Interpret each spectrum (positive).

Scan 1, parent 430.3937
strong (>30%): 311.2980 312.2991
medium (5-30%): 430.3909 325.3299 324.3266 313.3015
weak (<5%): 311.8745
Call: The ion is C25H52NO4+. Some main peaks are unassigned, so the spectrum may be mixed. Eluted at 498 s.

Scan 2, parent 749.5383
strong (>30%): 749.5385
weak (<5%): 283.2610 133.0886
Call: [M+Na]+ of C38H78O12; a weak lead is CCCCCCCCCCCCCCCCOCCOCCOCCOCCOCCOCCOCCOCCOCCOCCOCCO or something close to it. This ion alone may not settle the call. (p = 0.51). Eluted at 612 s.
Peaks:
- 283.2610: C18H35O2+
- 749.5385: C38H78NaO12+ precursor

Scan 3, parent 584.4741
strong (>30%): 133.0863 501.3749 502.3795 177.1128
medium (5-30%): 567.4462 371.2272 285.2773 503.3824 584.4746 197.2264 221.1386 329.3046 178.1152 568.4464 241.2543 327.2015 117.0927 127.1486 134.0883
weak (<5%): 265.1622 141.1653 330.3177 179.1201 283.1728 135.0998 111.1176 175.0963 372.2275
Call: [M+NH4]+ of C30H62O9; a weak lead is CCCCCCCCCCCCCCOCCOCCOCCOCCOCCOCCOCCOCCO or something close to it. Likely class: Organooxygen compounds. (p = 0.51). Eluted at 565 s.
Peaks:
- 117.0927: C6H13O2+
- 127.1486: C9H19+
- 135.0998: C6H15O3+
- 141.1653: C10H21+
- 177.1128: C8H17O4+
- 197.2264: C14H29+
- 221.1386: C10H21O5+
- 241.2543: C16H33O+
- 265.1622: C12H25O6+
- 283.1728: C12H27O7+
- 285.2773: C18H37O2+
- 327.2015: C14H31O8+
- 371.2272: C16H35O9+
- 567.4462: C30H63O9+ (loss of NH3)
- 568.4464: C29H62NO9+ (loss of CH4)
- 584.4746: C30H66NO9+ precursor
Ranked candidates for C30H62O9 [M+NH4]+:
- CCCCCCCCCCCCCCOCCOCCOCCOCCOCCOCCOCCOCCO, p=41%
- other, p=59%

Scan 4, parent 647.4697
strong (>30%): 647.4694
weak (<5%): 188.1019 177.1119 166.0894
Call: Best ion formula, uncertain: C33H68NaO10+. A better scan would help confirm this. Eluted at 586 s.

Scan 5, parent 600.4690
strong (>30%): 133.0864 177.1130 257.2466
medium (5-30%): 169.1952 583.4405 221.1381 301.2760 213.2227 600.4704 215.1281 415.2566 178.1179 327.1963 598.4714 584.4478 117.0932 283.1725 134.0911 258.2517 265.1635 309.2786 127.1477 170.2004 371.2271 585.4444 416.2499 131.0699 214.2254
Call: [M+NH4]+ of C30H62O10; a weak lead is Polidocanol, CCCCCCCCCCCCOCCOCCOCCOCCOCCOCCOCCOCCOCCO or something close to it. Likely class: Organooxygen compounds. (p = 0.58). Eluted at 507 s.
Peaks:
- 127.1477: C9H19+
- 131.0699: C6H11O3+
- 169.1952: C12H25+
- 177.1130: C8H17O4+
- 213.2227: C14H29O+
- 215.1281: C11H19O4+
- 221.1381: C10H21O5+
- 257.2466: C16H33O2+
- 265.1635: C12H25O6+
- 283.1725: C12H27O7+
- 309.2786: C20H37O2+
- 371.2271: C16H35O9+
- 415.2566: C18H39O10+ (loss of C12H27N)
- 416.2499: C17H38NO10+ (loss of C13H28)
- 583.4405: C30H63O10+ (loss of NH3)
- 600.4704: C30H66NO10+ precursor
Ranked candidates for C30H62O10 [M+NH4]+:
- Polidocanol, CCCCCCCCCCCCOCCOCCOCCOCCOCCOCCOCCOCCOCCO, p=58%
- other, p=42%

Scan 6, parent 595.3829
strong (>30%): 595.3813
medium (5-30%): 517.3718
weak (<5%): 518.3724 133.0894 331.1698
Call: The ion is C31H56NaO9+. This ion alone may not settle the call. Eluted at 495 s.

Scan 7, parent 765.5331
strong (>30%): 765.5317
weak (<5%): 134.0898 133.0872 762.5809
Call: The ion is C38H78NaO13+. This ion alone may not settle the call. Eluted at 557 s.

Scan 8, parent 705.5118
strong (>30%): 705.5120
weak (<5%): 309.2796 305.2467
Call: [M+Na]+ of C36H74O11; a weak lead is CCCCCCCCCCCCCCCCOCCOCCOCCOCCOCCOCCOCCOCCOCCOCCO or something close to it. This ion alone may not settle the call. (p = 0.51). Eluted at 614 s.

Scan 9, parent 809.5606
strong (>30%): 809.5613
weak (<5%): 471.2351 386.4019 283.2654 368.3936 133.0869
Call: The ion is C40H82NaO14+. This ion alone may not settle the call. Eluted at 553 s.

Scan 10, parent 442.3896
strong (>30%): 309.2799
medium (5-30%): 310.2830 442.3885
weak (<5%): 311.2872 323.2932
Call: Best ion formula, uncertain: C26H52NO4+. This ion alone may not settle the call. (p = 0.52). Eluted at 495 s.
Peaks:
- 309.2799: C20H37O2+ (loss of C6H15NO2)
- 442.3885: C26H52NO4+ precursor

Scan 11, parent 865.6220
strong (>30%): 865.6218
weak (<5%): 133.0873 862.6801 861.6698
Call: Likely formula C44H90O14 ([M+Na]+, ion C44H90NaO14+). This ion alone may not settle the call. (p = 0.85). Eluted at 662 s.

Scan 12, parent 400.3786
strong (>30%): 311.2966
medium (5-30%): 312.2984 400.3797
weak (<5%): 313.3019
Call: [M]+ of C24H50NO3; a weak lead is 2-hydroxyethyl-dimethyl-(2-octadecanoyloxyethyl)azanium, CCCCCCCCCCCCCCCCCC(=O)OCC[N+](C)(C)CCO or something close to it. (p = 0.59). Eluted at 508 s.
Peaks:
- 311.2966: C20H39O2+ (loss of C4H11NO)
- 400.3797: C24H50NO3+ precursor
Ranked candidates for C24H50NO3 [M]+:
- 2-hydroxyethyl-dimethyl-(2-octadecanoyloxyethyl)azanium, CCCCCCCCCCCCCCCCCC(=O)OCC[N+](C)(C)CCO, p=59%
- other, p=41%

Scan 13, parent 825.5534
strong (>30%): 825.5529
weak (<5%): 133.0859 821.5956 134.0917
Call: Best ion formula, uncertain: C40H82NaO15+. This ion alone may not settle the call. Eluted at 500 s.

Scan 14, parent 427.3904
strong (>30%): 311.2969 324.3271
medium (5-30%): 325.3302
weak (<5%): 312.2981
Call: [M+H]+ of C25H50N2O3; a weak lead is carboxymethyl-dimethyl-[3-(octadecanoylamino)propyl]azanium, CCCCCCCCCCCCCCCCCC(=O)NCCC[N+](C)(C)CC(=O)[O-] or something close to it. (p = 0.53). Eluted at 498 s.
Peaks:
- 311.2969: C20H39O2+ (loss of C5H12N2O)
- 324.3271: C21H42NO+ (loss of C4H9NO2)
Ranked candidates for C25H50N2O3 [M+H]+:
- carboxymethyl-dimethyl-[3-(octadecanoylamino)propyl]azanium, CCCCCCCCCCCCCCCCCC(=O)NCCC[N+](C)(C)CC(=O)[O-], p=53%
- other, p=47%

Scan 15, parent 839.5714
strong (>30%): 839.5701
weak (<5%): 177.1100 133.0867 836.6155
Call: Best ion formula, uncertain: C41H84NaO15+. A better scan would help confirm this. (p = 0.70). Eluted at 525 s.
Peaks:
- 177.1100: C8H17O4+
- 839.5701: C41H84NaO15+ precursor
Ranked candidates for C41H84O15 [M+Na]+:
- CCCCCCCCCCCCCOCCOCCOCCOCCOCCOCCOCCOCCOCCOCCOCCOCCOCCOCCO, p=29%
- CC(C)CCCCCCCCCCOCCOCCOCCOCCOCCOCCOCCOCCOCCOCCOCCOCCOCCOCCO, p=3%
- other, p=68%

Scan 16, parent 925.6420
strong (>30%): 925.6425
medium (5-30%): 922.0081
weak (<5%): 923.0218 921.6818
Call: Best ion formula, uncertain: C46H94NaO16+. This ion alone may not settle the call. Eluted at 605 s.

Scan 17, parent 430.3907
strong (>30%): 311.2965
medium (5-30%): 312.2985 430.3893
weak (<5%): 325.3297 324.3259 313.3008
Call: [M]+ of C25H52NO4; a weak lead is bis(2-hydroxyethyl)-methyl-(2-octadecanoyloxyethyl)azanium, CCCCCCCCCCCCCCCCCC(=O)OCC[N+](C)(CCO)CCO or something close to it. (p = 0.62). Eluted at 496 s.
Peaks:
- 311.2965: C20H39O2+ (loss of C5H13NO2)
- 430.3893: C25H52NO4+ precursor
Ranked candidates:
- bis(2-hydroxyethyl)-methyl-(2-octadecanoyloxyethyl)azanium, CCCCCCCCCCCCCCCCCC(=O)OCC[N+](C)(CCO)CCO as [M]+, p=62%
- 2-(2-prop-2-enoxyethoxy)ethyl octadecanoate, C=CCOCCOCCOC(=O)CCCCCCCCCCCCCCCCC as [M+NH4]+, p=4%
- 2-[2-[2-(methylamino)ethoxy]ethoxy]ethyl octadecanoate, CCCCCCCCCCCCCCCCCC(=O)OCCOCCOCCNC as [M+H]+, p=3%
- other, p=31%

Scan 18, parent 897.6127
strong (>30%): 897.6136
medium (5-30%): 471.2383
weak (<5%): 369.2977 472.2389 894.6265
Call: Best ion formula, uncertain: C44H90NaO16+. This ion alone may not settle the call. Eluted at 550 s.

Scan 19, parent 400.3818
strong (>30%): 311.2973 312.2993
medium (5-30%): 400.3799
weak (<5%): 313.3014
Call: [M]+ of C24H50NO3; a weak lead is 2-hydroxyethyl-dimethyl-(2-octadecanoyloxyethyl)azanium, CCCCCCCCCCCCCCCCCC(=O)OCC[N+](C)(C)CCO or something close to it. (p = 0.59). Eluted at 510 s.
Peaks:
- 311.2973: C20H39O2+ (loss of C4H11NO)
- 400.3799: C24H50NO3+ precursor
Ranked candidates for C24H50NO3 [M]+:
- 2-hydroxyethyl-dimethyl-(2-octadecanoyloxyethyl)azanium, CCCCCCCCCCCCCCCCCC(=O)OCC[N+](C)(C)CCO, p=59%
- other, p=41%

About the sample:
Organism listed for the study: Homo sapiens
Instrument: maXis
Material: child mattress dust
Health: no asthma
Dataset: Mattress Dust
MassIVE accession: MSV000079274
